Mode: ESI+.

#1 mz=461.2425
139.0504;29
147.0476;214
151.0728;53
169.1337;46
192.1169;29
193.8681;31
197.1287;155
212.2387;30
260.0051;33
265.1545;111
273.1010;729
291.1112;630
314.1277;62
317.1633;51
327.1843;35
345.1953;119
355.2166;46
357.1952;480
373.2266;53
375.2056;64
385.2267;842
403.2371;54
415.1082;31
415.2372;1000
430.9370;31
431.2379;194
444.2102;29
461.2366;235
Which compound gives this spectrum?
Mass differences fit CH2O2 to 415.2372. Candidate ion formulas, none certain: C20H37N4O6S+, score 0.36. Elutes at 182 s.

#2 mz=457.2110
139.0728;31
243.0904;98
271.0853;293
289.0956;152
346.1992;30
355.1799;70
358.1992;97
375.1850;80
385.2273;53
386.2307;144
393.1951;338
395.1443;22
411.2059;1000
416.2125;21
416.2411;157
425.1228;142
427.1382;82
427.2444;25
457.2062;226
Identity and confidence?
Mass differences fit CH2O2 to 411.2059, CH2O2 + H2O to 393.1951. Candidate ion formulas, none certain: C20H33N4O6S+, score 0.24. Elutes at 179 s.

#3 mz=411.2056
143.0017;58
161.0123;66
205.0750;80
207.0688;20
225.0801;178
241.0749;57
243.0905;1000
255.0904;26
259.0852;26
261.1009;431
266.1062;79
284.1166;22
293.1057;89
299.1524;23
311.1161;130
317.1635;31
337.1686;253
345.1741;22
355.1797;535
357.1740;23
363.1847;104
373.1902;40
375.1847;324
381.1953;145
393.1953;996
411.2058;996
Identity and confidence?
Likely metal adduct ion. Elutes at 176 s.

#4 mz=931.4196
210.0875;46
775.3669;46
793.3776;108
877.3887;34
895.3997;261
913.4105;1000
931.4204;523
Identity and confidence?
C46H59N8O13+; most likely C46H58N8O13 as [M+H]+. No structure assigned. This scan alone may not settle the call. Elutes at 202 s.
Peak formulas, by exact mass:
  931.4204: precursor
  913.4105: C46H57N8O12+ (H2O lost)
  895.3997: C46H55N8O11+ (2 H2O lost)
  210.0875: C9H12N3O3+

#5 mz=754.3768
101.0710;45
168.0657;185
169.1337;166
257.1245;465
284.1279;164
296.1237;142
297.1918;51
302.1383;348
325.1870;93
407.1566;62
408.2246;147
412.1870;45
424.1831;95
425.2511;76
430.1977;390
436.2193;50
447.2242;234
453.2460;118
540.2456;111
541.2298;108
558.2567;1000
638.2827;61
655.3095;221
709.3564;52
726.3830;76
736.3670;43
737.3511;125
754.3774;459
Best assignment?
Mass differences fit NH3 to 737.3511. Fragments with one fitting formula: 169.1337 C9H17N2O+, 168.0657 C8H10NO3+. Candidate ion formulas, none certain: C37H52N7O10+, score 0.22. Elutes at 201 s.

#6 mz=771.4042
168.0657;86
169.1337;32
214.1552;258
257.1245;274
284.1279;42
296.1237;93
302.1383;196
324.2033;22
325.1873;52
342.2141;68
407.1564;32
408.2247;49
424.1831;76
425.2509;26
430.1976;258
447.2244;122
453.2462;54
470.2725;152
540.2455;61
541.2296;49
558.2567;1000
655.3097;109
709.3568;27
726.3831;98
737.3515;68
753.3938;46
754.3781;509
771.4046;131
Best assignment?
Mass differences fit NH3 to 754.3781. Fragments with one fitting formula: 168.0657 C8H10NO3+. Elutes at 203 s.

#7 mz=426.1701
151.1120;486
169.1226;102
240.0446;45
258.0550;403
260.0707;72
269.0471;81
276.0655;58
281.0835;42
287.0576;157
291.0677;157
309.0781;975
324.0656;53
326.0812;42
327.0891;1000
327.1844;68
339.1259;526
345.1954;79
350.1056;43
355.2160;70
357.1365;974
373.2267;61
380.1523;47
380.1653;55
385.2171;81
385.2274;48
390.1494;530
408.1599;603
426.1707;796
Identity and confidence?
Mass differences fit H2O to 408.1599, 2 H2O to 390.1494. Candidate ion formulas, none certain: C27H24NO4+, score 0.68; C24H25FNO5+, score 0.14. If C27H24NO4+: fragment formulas: 408.1599 C27H22NO3+, 390.1494 C27H20NO2+, 380.1653 C26H22NO2+, 326.0812 C21H12NO3+, 276.0655 C17H10NO3+, 260.0707 C17H10NO2+, 151.1120 C10H15O+. Elutes at 178 s.

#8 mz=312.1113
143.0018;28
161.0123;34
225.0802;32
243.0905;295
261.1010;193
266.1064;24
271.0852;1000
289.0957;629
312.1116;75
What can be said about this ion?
Likely metal adduct ion. Elutes at 177 s.

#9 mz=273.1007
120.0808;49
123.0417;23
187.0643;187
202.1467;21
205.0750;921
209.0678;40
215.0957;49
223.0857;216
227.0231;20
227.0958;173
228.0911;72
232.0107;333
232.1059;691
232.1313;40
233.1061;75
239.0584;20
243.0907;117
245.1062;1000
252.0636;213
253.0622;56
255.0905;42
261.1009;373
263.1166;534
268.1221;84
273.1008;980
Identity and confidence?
Mass differences fit CO to 245.1062, CH2O to 243.0907, CH2O2 to 227.0958. Elutes at 182 s.

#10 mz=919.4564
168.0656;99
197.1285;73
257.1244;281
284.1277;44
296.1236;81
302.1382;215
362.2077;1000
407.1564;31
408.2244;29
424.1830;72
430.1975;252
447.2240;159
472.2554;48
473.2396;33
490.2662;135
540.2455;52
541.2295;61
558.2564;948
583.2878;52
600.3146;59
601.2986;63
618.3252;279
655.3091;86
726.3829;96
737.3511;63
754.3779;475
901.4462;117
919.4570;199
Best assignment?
Mass differences fit H2O to 901.4462. Fragments with one fitting formula: 168.0656 C8H10NO3+. Elutes at 203 s.

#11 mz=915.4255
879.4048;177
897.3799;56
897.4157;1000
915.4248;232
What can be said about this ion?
Tentative composition C46H59N8O12+. Elutes at 199 s.
Peak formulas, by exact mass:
  915.4248: precursor
  897.4157: C46H57N8O11+ (H2O lost)
  879.4048: C46H55N8O10+ (2 H2O lost)
Possible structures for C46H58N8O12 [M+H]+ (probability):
  CC(C=Cc1ccccc1)=CC=CC(C)C(O)C(O)C1NC(=O)CC(O)CNC(=O)CNC(=O)C(Cc2c[nH]c3ccccc23)NC(=O)CN(C)C(=O)CC2(O)NC(=O)CC2NC(=O)C1O, p=0.14
  none of these, p=0.86

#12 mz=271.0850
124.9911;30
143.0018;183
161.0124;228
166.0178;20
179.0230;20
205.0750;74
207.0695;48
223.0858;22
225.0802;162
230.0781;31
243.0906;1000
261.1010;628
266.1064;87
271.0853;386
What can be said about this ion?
Likely metal adduct ion. Elutes at 177 s.

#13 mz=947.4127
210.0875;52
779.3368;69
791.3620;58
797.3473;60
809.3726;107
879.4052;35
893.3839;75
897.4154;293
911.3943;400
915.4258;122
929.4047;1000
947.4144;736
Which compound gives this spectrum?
C46H59N8O14+; most likely C46H58N8O14 as [M+H]+. No structure assigned. Elutes at 205 s.
Peak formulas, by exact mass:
  947.4144: precursor
  929.4047: C46H57N8O13+ (H2O lost)
  911.3943: C46H55N8O12+ (2 H2O lost)
  893.3839: C46H53N8O11+ (3 H2O lost)
  210.0875: C9H12N3O3+

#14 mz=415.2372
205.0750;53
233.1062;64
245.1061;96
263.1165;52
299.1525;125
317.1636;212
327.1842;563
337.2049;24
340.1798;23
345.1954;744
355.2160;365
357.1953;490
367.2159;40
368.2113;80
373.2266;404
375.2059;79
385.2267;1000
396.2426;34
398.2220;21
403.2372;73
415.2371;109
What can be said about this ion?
Mass differences fit CH2O to 385.2267, C2H2O to 373.2266, C2H4O2 to 355.2160. Candidate ion formulas, none certain: C19H35N4O4S+, score 0.11. Elutes at 180 s.

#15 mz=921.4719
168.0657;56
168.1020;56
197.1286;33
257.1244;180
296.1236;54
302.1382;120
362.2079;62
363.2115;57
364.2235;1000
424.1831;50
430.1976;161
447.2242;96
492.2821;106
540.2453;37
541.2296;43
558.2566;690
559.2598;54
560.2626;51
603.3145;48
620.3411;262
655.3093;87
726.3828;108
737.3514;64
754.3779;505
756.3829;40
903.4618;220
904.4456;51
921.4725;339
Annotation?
C46H65N8O12+; most likely C46H64N8O12 as [M+H]+. No structure assigned. Elutes at 211 s.
Peak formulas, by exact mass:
  921.4725: precursor
  904.4456: C46H62N7O12+ (NH3 lost)
  903.4618: C46H63N8O11+ (H2O lost)
  302.1382: C17H20NO4+
  296.1236: C13H18N3O5+
  168.1020: C9H14NO2+
  168.0657: C8H10NO3+

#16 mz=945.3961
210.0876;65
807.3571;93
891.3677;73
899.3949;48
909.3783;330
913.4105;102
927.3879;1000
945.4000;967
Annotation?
Mass differences fit H2O to 927.3879, 2 H2O to 909.3783. Elutes at 208 s.

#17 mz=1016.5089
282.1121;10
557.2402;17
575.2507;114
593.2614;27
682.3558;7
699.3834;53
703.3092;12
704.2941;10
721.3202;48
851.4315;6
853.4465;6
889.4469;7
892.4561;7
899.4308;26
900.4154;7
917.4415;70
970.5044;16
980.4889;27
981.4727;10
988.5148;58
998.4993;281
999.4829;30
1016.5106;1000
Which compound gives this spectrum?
Mass differences fit NH3 to 999.4829, H2O to 998.4993, CO to 988.5148. Elutes at 212 s.

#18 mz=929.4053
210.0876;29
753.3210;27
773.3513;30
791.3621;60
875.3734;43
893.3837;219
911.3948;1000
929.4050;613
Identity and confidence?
Tentative composition C46H57N8O13+. This ion alone may not settle the call. Elutes at 198 s.
Peak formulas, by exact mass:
  929.4050: precursor
  911.3948: C46H55N8O12+ (H2O lost)
  893.3837: C46H53N8O11+ (2 H2O lost)
  875.3734: C46H51N8O10+ (3 H2O lost)

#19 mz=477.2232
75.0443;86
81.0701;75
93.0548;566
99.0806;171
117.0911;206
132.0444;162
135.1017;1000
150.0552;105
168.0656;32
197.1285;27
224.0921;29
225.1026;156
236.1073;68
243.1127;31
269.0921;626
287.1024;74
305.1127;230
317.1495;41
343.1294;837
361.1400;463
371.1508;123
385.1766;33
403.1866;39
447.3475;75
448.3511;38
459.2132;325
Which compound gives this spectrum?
Tentative composition C24H33N2O8+. Likely class: Benzene and substituted derivatives. Elutes at 204 s.
Peak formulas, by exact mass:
  459.2132: C24H31N2O7+ (H2O lost)
  371.1508: C21H23O6+ (C3H10N2O2 lost)
  361.1400: C18H21N2O6+ (C6H12O2 lost)
  343.1294: C18H19N2O5+ (C6H14O3 lost)
  317.1495: C17H21N2O4+ (C7H12O4 lost)
  305.1127: C15H17N2O5+ (C9H16O3 lost)
  287.1024: C15H15N2O4+ (C9H18O4 lost)
  269.0921: C15H13N2O3+
  236.1073: C16H14NO+
  225.1026: C14H13N2O+
  150.0552: C8H8NO2+
  135.1017: C6H15O3+
  132.0444: C8H6NO+
  117.0911: C6H13O2+
  99.0806: C6H11O+
  93.0548: C3H9O3+
  81.0701: C6H9+
  75.0443: C3H7O2+

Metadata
Organism or sample type: Methylobacter tundripaludum
Mass spectrometer: Q-Exactive
Preparation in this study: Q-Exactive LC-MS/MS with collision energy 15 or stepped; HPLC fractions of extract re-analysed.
Study design: Non-targeted MS/MS screening of natural products from the methanotroph Methylobacter tundripaludum. Wild type, a knockout mutant and 15N-labelled cultures were analysed, along with chromatographic fractions for structure elucidation.
Run details: method: collision energy 15
Project: Methylobacter Natural Product Discovery
Accession: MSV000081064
